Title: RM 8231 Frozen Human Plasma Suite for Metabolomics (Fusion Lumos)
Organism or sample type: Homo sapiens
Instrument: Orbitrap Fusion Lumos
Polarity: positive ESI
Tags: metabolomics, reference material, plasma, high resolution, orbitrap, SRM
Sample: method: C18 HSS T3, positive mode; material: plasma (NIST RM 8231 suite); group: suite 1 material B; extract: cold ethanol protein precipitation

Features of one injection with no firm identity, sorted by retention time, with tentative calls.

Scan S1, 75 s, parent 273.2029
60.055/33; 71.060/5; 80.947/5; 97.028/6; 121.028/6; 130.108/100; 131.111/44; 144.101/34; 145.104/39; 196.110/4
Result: No confident formula. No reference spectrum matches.

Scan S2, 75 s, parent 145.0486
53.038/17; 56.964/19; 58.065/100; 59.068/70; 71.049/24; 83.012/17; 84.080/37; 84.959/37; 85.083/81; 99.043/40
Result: Losses from the precursor: CH2O2 to 99.043, C2H2O3 to 71.049. Fragments with one fitting formula: 99.043 C5H7O2+, 83.012 C4H3O2+, 71.049 C4H7O+, 53.038 C4H5+. No confident formula. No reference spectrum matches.

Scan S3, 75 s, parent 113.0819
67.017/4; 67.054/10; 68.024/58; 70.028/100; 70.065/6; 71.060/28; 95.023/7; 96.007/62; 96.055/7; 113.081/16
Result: Likely formula C4H8N4 ([M+H]+, ion C4H9N4+).

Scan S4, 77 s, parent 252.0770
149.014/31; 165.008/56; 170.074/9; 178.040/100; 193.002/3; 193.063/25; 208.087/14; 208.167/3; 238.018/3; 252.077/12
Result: [M+Na]+ of C9H15N3O2S; best candidate, uncertain: Ergothioneine, C[N+](C)(C)C(Cc1cnc([S-])[nH]1)C(=O)O. Estimated probability 0.51.
Assigned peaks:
149.014: C5H6N2NaS+
165.008: C5H6N2NaOS+ (loss of C4H9NO)
170.074: C7H12N3S+ (loss of C2H3NaO2)
178.040: C6H9N3NaS+ (loss of C3H6O2)
208.087: C8H15N3NaS+ (loss of CO2)
252.077: C9H15N3NaO2S+ (precursor)
Candidates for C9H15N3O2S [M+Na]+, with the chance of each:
Ergothioneine, C[N+](C)(C)C(Cc1cnc([S-])[nH]1)C(=O)O, p=51%
other, p=49%

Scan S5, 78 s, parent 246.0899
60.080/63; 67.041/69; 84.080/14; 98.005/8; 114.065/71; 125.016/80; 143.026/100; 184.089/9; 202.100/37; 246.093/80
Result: Losses from the precursor: CO2 to 202.100. Formula candidates: C9H16N3O3S+, score 0.73. Top candidate: [M+H]+ of C9H15N3O3S. If C9H16N3O3S+: main product ions: 202.100 C8H16N3OS+, 184.089 C8H14N3S+, 143.026 C5H7N2OS+, 125.016 C5H5N2S+, 114.065 C4H8N3O+, 98.005 C4H4NS+, 84.080 C5H10N+, 60.080 C3H10N+. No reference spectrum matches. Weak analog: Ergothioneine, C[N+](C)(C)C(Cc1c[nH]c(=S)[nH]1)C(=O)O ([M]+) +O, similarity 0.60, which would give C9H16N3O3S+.

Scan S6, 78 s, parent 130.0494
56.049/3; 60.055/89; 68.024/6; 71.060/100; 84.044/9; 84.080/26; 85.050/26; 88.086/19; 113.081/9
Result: Composition C5H8NO3+; not identified further. A better scan would help confirm this. Much of the strong signal is not assigned to this ion.

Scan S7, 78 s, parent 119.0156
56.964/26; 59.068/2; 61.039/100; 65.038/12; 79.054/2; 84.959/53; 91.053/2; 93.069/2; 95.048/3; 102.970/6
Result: Tentative composition C4H7O2S+. Another ion of the same compound would help confirm this. Much of the strong signal is not assigned to this ion.

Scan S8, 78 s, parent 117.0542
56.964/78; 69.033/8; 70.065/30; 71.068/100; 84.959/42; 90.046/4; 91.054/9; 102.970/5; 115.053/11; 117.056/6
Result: Fragments with one fitting formula: 69.033 C4H5O+. No confident formula. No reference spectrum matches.
